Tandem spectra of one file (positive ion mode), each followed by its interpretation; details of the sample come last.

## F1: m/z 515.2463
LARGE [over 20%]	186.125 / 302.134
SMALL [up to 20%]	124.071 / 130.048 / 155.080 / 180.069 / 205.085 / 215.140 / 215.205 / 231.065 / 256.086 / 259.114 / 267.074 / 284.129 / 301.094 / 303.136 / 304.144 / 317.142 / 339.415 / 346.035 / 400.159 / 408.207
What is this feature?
C21H35N6O9+; most likely C21H34N6O9 as [M+H]+. No structure assigned. Class: Carboxylic acids and derivatives. This scan alone may not settle the call. It comes off at 1.7 min.
Structure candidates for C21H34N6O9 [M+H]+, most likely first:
CC(C)C(NC(=O)C(N)CC(N)=O)C(=O)N1CCCC1C(=O)NCC(=O)NC(CCC(=O)O)C(=O)O (in silico) 0.17
something else 0.83
Annotated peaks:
186.125 C8H16N3O2+
215.140 C10H19N2O3+
301.094 C13H17O8+
408.207 C15H30N5O8+

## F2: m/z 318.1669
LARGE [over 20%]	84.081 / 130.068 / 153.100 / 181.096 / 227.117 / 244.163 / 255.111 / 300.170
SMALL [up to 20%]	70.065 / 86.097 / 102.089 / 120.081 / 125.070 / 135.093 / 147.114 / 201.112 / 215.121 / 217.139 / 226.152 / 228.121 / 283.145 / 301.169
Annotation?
Tentative composition C13H24N3O6+. This spectrum alone may not be enough to confirm it. It comes off at 2.0 min.
Structure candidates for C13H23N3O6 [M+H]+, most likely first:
Leu-Asp-Ala, CC(C)CC(N)C(=O)NC(CC(=O)O)C(=O)NC(C)C(=O)O 0.08
Ile-Asp-Ala, CCC(C)C(N)C(=O)NC(CC(=O)O)C(=O)NC(C)C(=O)O 0.05
something else 0.87
Annotated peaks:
70.065 C4H8N+
84.081 C5H10N+
86.097 C5H12N+
120.081 C8H10N+
125.070 C6H9N2O+
135.093 C8H11N2+
147.114 C6H15N2O2+
181.096 C9H13N2O2+
201.112 C10H17O4+
244.163 C11H22N3O3+ (loss of C2H2O3)

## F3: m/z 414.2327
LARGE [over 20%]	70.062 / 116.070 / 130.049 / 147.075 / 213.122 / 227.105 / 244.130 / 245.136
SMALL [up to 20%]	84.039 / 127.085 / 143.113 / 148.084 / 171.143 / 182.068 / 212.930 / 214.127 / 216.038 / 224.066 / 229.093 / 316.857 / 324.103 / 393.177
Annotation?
C18H32N5O6+; most likely C18H31N5O6 as [M+H]+. No structure assigned. This scan alone may not settle the call. It comes off at 1.8 min.
Annotated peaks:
116.070 C5H10NO2+
130.049 C5H8NO3+
224.066 C9H10N3O4+
229.093 C8H13N4O4+
244.130 C10H18N3O4+

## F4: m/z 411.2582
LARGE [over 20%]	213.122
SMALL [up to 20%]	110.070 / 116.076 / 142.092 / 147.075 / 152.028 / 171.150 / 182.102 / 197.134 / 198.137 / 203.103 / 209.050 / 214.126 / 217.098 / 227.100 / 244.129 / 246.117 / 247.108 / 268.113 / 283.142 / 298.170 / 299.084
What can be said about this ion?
Tentatively CC(C)C(N)C(=O)NC(C(=O)N1CCCC1C(=O)N1CCCC1C(=O)O)C(C)C or a related isomer (C20H34N4O5, [M+H]+). Class: Polypeptides. This scan alone may not settle the call. It comes off at 1.9 min.
Structure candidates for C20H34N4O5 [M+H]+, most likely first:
CC(C)C(N)C(=O)NC(C(=O)N1CCCC1C(=O)N1CCCC1C(=O)O)C(C)C 0.57
something else 0.43
Annotated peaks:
147.075 C5H11N2O3+
171.150 C9H19N2O+
213.122 C10H17N2O3+
244.129 C10H18N3O4+

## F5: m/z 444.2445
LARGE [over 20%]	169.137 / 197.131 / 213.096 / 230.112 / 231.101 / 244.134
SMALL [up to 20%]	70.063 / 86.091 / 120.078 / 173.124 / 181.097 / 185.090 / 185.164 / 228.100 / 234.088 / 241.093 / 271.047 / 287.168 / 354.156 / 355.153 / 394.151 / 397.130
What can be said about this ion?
C19H34N5O7+; most likely C19H33N5O7 as [M+H]+. No structure assigned. This scan alone may not settle the call. It comes off at 1.9 min.
Structure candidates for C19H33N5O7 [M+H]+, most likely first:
CC(C)C(NC(=O)C(N)C(C)O)C(=O)N1CCCC1C(=O)NC(CCC(N)=O)C(=O)O (in silico) 0.07
CCC(C)C(NC(=O)C(N)CO)C(=O)N1CCCC1C(=O)NC(CCC(N)=O)C(=O)O (in silico) 0.05
something else 0.88
Annotated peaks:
70.063 C4H8N+
120.078 C3H10N3O2+
181.097 C9H13N2O2+
185.164 C10H21N2O+
197.131 C15H17+
230.112 C9H16N3O4+
231.101 C14H15O3+
234.088 C11H12N3O3+
241.093 C9H13N4O4+
244.134 C15H18NO2+
354.156 C17H24NO7+ (loss of C2H10N4)
355.153 C16H23N2O7+ (loss of C3H11N3)

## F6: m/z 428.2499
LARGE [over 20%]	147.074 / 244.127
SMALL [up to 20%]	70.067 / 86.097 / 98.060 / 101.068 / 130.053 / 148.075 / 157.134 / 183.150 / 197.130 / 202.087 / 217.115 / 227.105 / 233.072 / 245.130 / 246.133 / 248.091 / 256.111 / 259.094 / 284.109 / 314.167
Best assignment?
C19H34N5O6+; most likely C19H33N5O6 as [M+H]+. No structure assigned. Class: Polypeptides. This scan alone may not settle the call. It comes off at 1.8 min.
Structure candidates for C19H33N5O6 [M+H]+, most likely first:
CCC(C)C(NC(=O)C(C)N)C(=O)N1CCCC1C(=O)NC(CCC(N)=O)C(=O)O (in silico) 0.11
CC(C)CC(NC(=O)C(C)N)C(=O)N1CCCC1C(=O)NC(CCC(N)=O)C(=O)O (in silico) 0.07
something else 0.82
Annotated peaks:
70.067 C4H8N+
86.097 C5H12N+
157.134 C8H17N2O+
183.150 C10H19N2O+
233.072 C15H9N2O+

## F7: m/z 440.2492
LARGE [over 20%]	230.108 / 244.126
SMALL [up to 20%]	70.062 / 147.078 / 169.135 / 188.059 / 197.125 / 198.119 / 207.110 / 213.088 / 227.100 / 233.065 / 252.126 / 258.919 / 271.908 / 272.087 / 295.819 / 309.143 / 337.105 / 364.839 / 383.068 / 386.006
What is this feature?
C20H34N5O6+; most likely C20H33N5O6 as [M+H]+. No structure assigned. This scan alone may not settle the call. It comes off at 1.0 min.
Structure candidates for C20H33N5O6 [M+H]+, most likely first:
CC(C)C(NC(=O)C1CCCN1)C(=O)N1CCCC1C(=O)NC(CCC(N)=O)C(=O)O (in silico) 0.17
something else 0.83
Annotated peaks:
147.078 C5H11N2O3+
169.135 C9H17N2O+
197.125 C5H17N4O4+
207.110 C6H15N4O4+
213.088 C9H13N2O4+
227.100 C5H15N4O6+
233.065 C10H9N4O3+
244.126 C5H18N5O6+
252.126 C13H18NO4+
272.087 C10H14N3O6+
309.143 C15H21N2O5+

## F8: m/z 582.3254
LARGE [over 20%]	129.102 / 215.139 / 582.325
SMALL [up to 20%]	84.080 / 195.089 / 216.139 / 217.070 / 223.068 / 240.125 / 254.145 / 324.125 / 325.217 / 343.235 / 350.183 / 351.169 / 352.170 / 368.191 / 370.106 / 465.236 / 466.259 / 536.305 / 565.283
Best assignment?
C26H44N7O8+; most likely C26H43N7O8 as [M+H]+. No structure assigned. Class: Polypeptides. This scan alone may not settle the call. It comes off at 1.8 min.
Annotated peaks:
84.080 C5H10N+
129.102 C6H13N2O+
195.089 C8H11N4O2+
215.139 C10H19N2O3+
216.139 C14H18NO+
223.068 C5H11N4O6+
254.145 C7H20N5O5+
324.125 C8H18N7O7+
351.169 C16H23N4O5+
465.236 C22H33N4O7+
582.325 precursor

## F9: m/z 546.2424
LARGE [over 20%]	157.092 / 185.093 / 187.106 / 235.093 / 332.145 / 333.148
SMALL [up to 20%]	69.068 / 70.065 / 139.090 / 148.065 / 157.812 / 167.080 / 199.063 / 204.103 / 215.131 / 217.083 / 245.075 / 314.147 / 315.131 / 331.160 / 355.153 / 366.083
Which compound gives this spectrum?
C22H36N5O11+; most likely C22H35N5O11 as [M+H]+. No structure assigned. Class: Polypeptides. This scan alone may not settle the call. It comes off at 1.7 min.
Structure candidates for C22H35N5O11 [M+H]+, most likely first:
CC(C)C(NC(=O)C(N)CC(=O)O)C(=O)N1CCCC1C(=O)NC(CO)C(=O)NC(CCC(=O)O)C(=O)O (in silico) 0.19
something else 0.81
Annotated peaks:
70.065 C4H8N+
185.093 C8H13N2O3+
199.063 C10H7N4O+
204.103 C12H14NO2+
217.083 C8H13N2O5+
235.093 C8H15N2O6+

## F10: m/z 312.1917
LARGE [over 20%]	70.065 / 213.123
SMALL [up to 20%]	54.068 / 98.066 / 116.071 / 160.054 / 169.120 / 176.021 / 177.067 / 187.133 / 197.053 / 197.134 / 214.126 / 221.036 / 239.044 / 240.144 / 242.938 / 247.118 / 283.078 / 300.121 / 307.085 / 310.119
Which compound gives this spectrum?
Tentatively Val-pro-pro, CC(C)C(N)C(=O)N1CCCC1C(=O)N1CCCC1C(=O)O or a related isomer (C15H25N3O4, [M+H]+). It comes off at 1.8 min.
Structure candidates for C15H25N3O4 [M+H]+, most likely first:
Val-pro-pro, CC(C)C(N)C(=O)N1CCCC1C(=O)N1CCCC1C(=O)O 0.69
something else 0.31
Annotated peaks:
70.065 C4H8N+
116.071 C5H10NO2+
187.133 C10H19O3+
213.123 C10H17N2O3+ (loss of C5H9NO)

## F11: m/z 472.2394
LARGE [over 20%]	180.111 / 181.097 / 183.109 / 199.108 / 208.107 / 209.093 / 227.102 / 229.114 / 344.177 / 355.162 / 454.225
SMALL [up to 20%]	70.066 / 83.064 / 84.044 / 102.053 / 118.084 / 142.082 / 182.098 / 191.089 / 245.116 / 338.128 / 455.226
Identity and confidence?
Tentative composition C20H34N5O8+. This scan alone may not settle the call. It comes off at 1.8 min.
Annotated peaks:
70.066 C4H8N+
84.044 C4H6NO+
181.097 C9H13N2O2+
183.109 C4H15N4O4+
199.108 C9H15N2O3+
208.107 C10H14N3O2+
209.093 C10H13N2O3+
227.102 C10H15N2O4+
229.114 C5H17N4O6+
338.128 C10H20N5O8+
344.177 C10H26N5O8+
355.162 C15H23N4O6+
454.225 C20H32N5O7+ (loss of H2O)

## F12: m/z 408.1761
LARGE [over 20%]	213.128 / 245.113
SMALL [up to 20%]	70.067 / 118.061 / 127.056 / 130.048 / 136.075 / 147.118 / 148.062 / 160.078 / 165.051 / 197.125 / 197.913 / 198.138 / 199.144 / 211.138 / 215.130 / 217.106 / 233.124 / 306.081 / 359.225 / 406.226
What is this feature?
Tentative composition C19H26N3O7+. It comes off at 1.8 min.
Structure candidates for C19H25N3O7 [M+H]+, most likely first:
Tyr-Pro-Glu, NC(Cc1ccc(O)cc1)C(=O)N1CCCC1C(=O)NC(CCC(=O)O)C(=O)O 0.21
Tyr-Glu-Pro, NC(Cc1ccc(O)cc1)C(=O)NC(CCC(=O)O)C(=O)N1CCCC1C(=O)O 0.04
something else 0.75
Annotated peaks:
70.067 C4H8N+
118.061 C3H8N3O2+
130.048 C5H8NO3+
136.075 C8H10NO+
147.118 C11H15+
165.051 C4H9N2O5+
199.144 C10H19N2O2+
213.128 C15H17O+
217.106 C10H17O5+
245.113 C10H17N2O5+

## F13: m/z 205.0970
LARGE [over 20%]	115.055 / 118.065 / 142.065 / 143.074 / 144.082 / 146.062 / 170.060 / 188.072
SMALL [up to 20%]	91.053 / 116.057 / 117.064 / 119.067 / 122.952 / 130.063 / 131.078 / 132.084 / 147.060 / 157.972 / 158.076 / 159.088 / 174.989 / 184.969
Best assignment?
Tentatively Tryptophan, NC(Cc1c[nH]c2ccccc12)C(=O)O (C11H12N2O2, [M+H]+). Class: Indoles and derivatives. It comes off at 1.6 min.
Structure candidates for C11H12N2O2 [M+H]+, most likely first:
Tryptophan, NC(Cc1c[nH]c2ccccc12)C(=O)O 0.70
something else 0.30
Annotated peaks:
91.053 C7H7+
115.055 C9H7+ (loss of C2H6N2O2)
117.064 C4H9N2O2+ (loss of C7H4)
118.065 C8H8N+ (loss of C3H5NO2)
142.065 C10H8N+ (loss of CH5NO2)
144.082 C10H10N+ (loss of CH3NO2)
146.062 C9H8NO+ (loss of C2H5NO)
170.060 C11H8NO+ (loss of H2O + NH3)
188.072 C11H10NO2+ (loss of NH3)

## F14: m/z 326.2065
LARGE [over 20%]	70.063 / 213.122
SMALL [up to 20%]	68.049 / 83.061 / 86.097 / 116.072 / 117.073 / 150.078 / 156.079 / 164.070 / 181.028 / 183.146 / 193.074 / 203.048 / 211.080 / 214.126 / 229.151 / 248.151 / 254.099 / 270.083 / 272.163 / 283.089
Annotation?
C16H28N3O4+; most likely C16H27N3O4 as [M+H]+. No structure assigned. It comes off at 1.9 min.
Structure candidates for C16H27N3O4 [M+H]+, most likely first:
Ile-Pro-Pro, CCC(C)C(N)C(=O)N1CCCC1C(=O)N1CCCC1C(=O)O 0.33
Leu-Pro-Pro, CC(C)CC(N)C(=O)N1CCCC1C(=O)N1CCCC1C(=O)O 0.30
something else 0.37
Annotated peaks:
68.049 C4H6N+
83.061 C4H7N2+
86.097 C5H12N+
116.072 C5H10NO2+
150.078 C5H12NO4+
164.070 C9H10NO2+
213.122 C10H17N2O3+
272.163 C12H22N3O4+ (loss of C4H6)

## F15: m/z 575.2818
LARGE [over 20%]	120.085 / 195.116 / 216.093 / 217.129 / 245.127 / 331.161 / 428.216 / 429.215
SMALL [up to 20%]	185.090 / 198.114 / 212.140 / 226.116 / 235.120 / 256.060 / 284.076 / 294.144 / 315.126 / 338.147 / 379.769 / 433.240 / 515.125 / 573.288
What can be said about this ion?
Tentatively NC(=O)CCC(NC(=O)C1CCCN1C(=O)C1CCCN1C(=O)C(N)Cc1ccccc1)C(=O)NC(CO)C(=O)O or a related isomer (C27H38N6O8, [M+H]+). Class: Polypeptides. This scan alone may not settle the call. It comes off at 1.9 min.
Structure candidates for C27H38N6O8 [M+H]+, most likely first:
NC(=O)CCC(NC(=O)C1CCCN1C(=O)C1CCCN1C(=O)C(N)Cc1ccccc1)C(=O)NC(CO)C(=O)O 0.69
something else 0.31
Annotated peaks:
195.116 C15H15+
198.114 C10H16NO3+
212.140 C10H18N3O2+
217.129 C8H17N4O3+
226.116 C5H16N5O5+
429.215 C22H29N4O5+

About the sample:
Sample origin: Pseudomonas aeruginosa
Instrument: microTOF LC
Preparation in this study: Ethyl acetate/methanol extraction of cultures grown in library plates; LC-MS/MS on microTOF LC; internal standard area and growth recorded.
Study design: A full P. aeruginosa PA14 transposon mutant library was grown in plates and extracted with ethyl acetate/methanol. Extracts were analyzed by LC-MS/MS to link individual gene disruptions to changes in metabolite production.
Extract: ethyl acetate/methanol
Strain: PA14
Genotype: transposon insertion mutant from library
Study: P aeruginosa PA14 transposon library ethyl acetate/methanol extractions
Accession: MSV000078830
